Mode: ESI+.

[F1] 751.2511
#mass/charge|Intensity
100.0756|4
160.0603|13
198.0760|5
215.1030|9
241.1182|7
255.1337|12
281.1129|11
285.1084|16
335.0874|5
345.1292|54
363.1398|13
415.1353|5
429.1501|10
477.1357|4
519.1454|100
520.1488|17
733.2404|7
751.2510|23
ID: Formula candidates: C41H39N2O12+ 0.31. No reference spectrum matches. RT = 106 s

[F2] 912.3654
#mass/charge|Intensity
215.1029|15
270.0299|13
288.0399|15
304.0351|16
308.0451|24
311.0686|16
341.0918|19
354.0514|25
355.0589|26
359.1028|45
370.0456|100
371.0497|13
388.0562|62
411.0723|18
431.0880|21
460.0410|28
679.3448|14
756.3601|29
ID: No formula scored well. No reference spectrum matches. RT = 428 s

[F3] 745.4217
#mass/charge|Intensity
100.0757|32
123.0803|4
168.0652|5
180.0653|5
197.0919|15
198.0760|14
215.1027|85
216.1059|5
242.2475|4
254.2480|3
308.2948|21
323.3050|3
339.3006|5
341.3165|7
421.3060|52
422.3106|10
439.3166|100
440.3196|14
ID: Fragments with one fitting formula: 100.0757 C5H10NO+. Formula candidates: C47H57N2O6+ 0.08. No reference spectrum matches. RT = 423 s

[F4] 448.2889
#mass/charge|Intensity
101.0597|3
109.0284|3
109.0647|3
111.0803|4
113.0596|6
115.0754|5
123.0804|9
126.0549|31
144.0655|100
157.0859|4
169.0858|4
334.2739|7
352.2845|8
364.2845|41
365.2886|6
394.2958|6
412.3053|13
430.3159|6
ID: Fragments with one fitting formula: 144.0655 C6H10NO3+, 126.0549 C6H8NO2+, 123.0804 C8H11O+, 113.0596 C6H9O2+. Formula candidates: C26H42NO3S+ 0.36; C22H42NO8+ 0.12. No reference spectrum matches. RT = 425 s

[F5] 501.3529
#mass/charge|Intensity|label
100.0756|37|C5H10NO+
117.1022|7|C5H13N2O+
123.0804|8|C8H11O+
143.0814|6|C6H11N2O2+
197.0919|16|C9H13N2O3+
198.0758|11|C9H12NO4+
215.1027|100|C9H15N2O4+
241.0819|19|C10H13N2O5+
280.2636|8|C18H34NO+
334.3101|18|C22H40NO+ (loss of C4H9NO6)
335.3134|6|
367.3318|13|C22H43N2O2+ (loss of C4H6O5)
385.3427|9|C22H45N2O3+ (loss of C4H4O4)
447.3215|35|C26H43N2O4+ (loss of 3 H2O)
448.3256|6|
465.3322|52|C26H45N2O5+ (loss of 2 H2O)
466.3349|12|
483.3417|10|C26H47N2O6+ (loss of H2O)
ID: Ion C26H49N2O7+, likely [M+H]+ of C26H48N2O7; structure open. (p = 0.87). RT = 448 s

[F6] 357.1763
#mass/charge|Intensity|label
116.0703|2|
129.0659|2|
132.1020|3|
141.1022|2|
147.0764|28|C5H11N2O3+
169.0608|3|
169.0972|11|C8H13N2O2+ (loss of C7H12N2O4)
197.1646|3|
211.1078|100|C10H15N2O3+ (loss of C5H10N2O3)
212.1115|5|
268.1292|24|C12H18N3O4+ (loss of C3H7NO2)
314.2186|3|
339.1666|5|C15H23N4O5+ (loss of H2O)
ID: Ion C15H25N4O6+, likely [M+H]+ of C15H24N4O6; structure open. (p = 0.89). RT = 114 s

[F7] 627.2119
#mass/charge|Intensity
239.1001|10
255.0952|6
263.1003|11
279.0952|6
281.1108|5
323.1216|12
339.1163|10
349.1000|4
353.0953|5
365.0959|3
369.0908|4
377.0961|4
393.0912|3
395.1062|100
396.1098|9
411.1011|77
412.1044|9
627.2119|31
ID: Formula candidates: C30H35N4O9S+ 0.13. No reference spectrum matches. RT = 103 s

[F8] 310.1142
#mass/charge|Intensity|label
164.0931|64|C7H10N5+ (loss of C5H6O5)
165.0963|3|
206.1036|1|
246.0396|2|
257.0653|2|
264.0507|2|
274.0345|7|
282.0611|1|
292.0452|24|
292.0812|2|
293.0476|2|
293.1125|3|
310.1145|100|C12H16N5O5+ precursor
ID: Ion C12H16N5O5+, likely [M+H]+ of C12H15N5O5; structure open. Class: Purine nucleosides. (p = 0.82). RT = 89 s.
Candidates for C12H15N5O5 [M+H]+, with the chance of each: CN(C)c1ncnc2c1ncn2C1OC(C(=O)O)C(O)C1O (0.36); not listed (0.64)

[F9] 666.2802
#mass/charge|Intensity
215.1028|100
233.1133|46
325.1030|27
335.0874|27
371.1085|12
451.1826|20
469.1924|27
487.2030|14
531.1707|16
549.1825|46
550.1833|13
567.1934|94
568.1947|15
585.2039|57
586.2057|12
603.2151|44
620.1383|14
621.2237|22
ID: Neutral losses: C2H7N to 621.2237. No formula scored well. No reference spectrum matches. RT = 111 s

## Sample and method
Species: Chryseobacterium sp. YR459
Mass spectrometer: Q Exactive
Study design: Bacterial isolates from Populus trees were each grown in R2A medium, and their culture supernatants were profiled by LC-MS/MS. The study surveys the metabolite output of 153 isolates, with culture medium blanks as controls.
Run details: extract: methanol-water (1:1); strain: Chryseobacterium sp. YR459; material: culture supernatant; method: C18 reverse phase, positive mode, Q Exactive; medium: R2A
Title: Populus trees 153 microbial isolates
